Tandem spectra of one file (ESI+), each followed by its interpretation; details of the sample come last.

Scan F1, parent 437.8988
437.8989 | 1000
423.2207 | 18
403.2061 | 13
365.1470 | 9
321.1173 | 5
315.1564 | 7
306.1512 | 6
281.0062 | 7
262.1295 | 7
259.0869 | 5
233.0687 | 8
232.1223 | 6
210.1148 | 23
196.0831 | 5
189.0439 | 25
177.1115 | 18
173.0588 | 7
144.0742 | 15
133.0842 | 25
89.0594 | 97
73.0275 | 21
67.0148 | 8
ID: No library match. Formula: undetermined. Elutes at 703 s.

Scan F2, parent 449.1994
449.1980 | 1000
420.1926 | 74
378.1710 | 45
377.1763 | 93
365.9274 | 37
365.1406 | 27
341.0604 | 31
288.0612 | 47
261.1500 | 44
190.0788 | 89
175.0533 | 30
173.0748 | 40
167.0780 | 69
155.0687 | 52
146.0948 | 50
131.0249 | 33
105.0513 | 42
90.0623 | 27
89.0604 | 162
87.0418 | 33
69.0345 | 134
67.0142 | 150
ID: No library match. Formula: undetermined. Elutes at 708 s.

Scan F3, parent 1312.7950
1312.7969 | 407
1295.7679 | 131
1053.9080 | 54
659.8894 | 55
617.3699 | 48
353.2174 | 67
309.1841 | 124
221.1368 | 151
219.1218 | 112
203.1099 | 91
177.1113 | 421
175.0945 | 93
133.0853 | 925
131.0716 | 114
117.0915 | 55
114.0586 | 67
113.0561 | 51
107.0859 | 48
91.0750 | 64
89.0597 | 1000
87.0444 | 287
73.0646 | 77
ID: Tentatively OCCOCCOCCOCCOCCOCCOCCOCCOCCOCCOCCOCCOCCOCCOCCOCCOCCOCCOCCOCCOCCOCCOCCOCCOCCOCCOCCOCCOCCO (C58H118O30, [M+NH4]+). Elutes at 709 s.
Ranked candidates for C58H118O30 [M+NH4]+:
50% OCCOCCOCCOCCOCCOCCOCCOCCOCCOCCOCCOCCOCCOCCOCCOCCOCCOCCOCCOCCOCCOCCOCCOCCOCCOCCOCCOCCOCCO
50% something else
Fragment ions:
1312.7969: C58H122NO30+ precursor
1295.7679: C58H119O30+
353.2174: C16H33O8+
309.1841: C21H25O2+
221.1368: C10H21O5+
219.1218: C10H19O5+
177.1113: C8H17O4+
175.0945: C8H15O4+
133.0853: C6H13O3+
117.0915: C6H13O2+
107.0859: C8H11+
91.0750: C4H11O2+
89.0597: C4H9O2+
87.0444: C4H7O2+
73.0646: C4H9O+

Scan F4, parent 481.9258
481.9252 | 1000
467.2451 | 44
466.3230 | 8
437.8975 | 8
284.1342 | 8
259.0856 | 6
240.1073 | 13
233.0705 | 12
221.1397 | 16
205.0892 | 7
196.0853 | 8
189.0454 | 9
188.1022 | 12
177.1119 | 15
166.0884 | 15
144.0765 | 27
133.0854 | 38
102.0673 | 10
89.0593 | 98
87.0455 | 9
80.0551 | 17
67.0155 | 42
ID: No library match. Formula: undetermined. Elutes at 718 s.

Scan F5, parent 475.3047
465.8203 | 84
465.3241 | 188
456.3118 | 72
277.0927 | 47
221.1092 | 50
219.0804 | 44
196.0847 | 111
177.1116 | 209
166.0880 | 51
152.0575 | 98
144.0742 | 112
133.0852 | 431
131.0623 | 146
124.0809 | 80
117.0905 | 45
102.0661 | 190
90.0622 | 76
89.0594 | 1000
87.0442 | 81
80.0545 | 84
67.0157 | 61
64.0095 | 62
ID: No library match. Formula: undetermined. Elutes at 721 s.

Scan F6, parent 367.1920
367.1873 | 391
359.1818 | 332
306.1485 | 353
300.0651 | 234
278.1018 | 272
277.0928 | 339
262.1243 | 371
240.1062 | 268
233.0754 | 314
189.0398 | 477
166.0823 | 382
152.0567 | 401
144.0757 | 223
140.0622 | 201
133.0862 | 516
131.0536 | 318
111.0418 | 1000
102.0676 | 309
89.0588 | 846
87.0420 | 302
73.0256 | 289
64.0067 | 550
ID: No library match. Formula: undetermined. Elutes at 723 s.

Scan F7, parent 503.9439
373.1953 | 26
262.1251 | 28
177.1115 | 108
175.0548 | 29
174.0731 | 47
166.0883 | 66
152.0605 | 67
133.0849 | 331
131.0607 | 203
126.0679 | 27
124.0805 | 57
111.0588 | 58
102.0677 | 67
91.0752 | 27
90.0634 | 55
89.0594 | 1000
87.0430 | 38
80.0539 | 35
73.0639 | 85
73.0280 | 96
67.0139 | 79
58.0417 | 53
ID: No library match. Formula: undetermined. Elutes at 728 s.

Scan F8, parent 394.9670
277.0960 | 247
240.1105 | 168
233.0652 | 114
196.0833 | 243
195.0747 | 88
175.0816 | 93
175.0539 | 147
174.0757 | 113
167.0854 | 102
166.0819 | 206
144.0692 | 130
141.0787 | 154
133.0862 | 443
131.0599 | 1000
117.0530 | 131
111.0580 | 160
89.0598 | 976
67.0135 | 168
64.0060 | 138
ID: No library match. Formula: undetermined. Elutes at 735 s.

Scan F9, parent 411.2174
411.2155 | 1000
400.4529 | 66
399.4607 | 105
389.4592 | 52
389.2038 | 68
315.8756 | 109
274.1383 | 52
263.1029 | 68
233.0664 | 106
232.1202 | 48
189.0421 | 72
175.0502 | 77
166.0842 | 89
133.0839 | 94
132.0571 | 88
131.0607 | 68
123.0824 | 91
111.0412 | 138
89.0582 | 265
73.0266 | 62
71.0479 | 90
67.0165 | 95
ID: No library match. Formula: undetermined. Elutes at 739 s.

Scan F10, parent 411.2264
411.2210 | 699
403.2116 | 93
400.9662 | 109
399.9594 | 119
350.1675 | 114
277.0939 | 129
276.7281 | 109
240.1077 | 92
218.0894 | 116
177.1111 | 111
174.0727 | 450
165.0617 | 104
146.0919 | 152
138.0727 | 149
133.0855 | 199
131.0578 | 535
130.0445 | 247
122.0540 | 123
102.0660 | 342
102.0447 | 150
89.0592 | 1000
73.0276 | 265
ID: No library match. Formula: undetermined. Elutes at 743 s.

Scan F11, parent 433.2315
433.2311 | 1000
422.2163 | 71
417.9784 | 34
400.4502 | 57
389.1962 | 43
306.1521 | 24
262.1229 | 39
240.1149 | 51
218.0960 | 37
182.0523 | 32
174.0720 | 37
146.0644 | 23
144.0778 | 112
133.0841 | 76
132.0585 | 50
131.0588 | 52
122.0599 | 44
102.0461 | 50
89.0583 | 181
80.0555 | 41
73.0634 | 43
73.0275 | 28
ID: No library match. Formula: undetermined. Elutes at 747 s.

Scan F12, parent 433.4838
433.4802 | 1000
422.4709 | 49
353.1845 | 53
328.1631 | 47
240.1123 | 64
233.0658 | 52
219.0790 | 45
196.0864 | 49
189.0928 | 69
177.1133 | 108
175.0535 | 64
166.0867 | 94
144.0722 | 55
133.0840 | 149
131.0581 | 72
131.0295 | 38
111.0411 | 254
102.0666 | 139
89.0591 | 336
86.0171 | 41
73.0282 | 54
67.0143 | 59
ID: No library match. Formula: undetermined. Elutes at 747 s.

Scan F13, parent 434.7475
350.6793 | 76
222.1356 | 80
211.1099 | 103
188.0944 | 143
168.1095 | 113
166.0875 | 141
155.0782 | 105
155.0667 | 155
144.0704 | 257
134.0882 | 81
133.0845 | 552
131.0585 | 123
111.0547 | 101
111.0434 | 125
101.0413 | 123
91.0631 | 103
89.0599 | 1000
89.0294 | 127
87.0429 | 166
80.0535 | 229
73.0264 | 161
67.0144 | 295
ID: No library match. Formula: undetermined. Elutes at 749 s.

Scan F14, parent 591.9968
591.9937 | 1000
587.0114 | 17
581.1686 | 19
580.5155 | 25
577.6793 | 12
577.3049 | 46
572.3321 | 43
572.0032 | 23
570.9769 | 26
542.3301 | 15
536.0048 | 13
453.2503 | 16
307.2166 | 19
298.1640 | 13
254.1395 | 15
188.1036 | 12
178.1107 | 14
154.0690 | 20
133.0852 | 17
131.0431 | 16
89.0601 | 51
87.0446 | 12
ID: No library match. Formula: undetermined. Elutes at 753 s.

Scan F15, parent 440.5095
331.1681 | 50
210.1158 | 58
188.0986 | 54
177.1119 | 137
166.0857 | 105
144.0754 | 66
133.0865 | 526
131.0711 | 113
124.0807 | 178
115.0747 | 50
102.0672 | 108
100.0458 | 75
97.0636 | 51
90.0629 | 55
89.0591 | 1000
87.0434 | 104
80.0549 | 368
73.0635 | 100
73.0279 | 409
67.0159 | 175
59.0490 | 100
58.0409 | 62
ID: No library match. Formula: undetermined. Elutes at 754 s.

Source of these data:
Species: Mus musculus
Mass spectrometer: 6545 Q-TOF LC/MS
Study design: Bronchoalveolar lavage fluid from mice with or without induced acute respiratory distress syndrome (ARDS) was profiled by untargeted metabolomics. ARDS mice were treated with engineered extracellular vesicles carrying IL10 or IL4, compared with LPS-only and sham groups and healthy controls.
Treatment: LPS ARDS plus IL10 engineered EVs
Health: ARDS model
Latitude and longitude as deposited: 40.00 N, 83.02 W
Material: bronchoalveolar lavage fluid
Extract: chloroform-methanol-water (1:3:1)
Study: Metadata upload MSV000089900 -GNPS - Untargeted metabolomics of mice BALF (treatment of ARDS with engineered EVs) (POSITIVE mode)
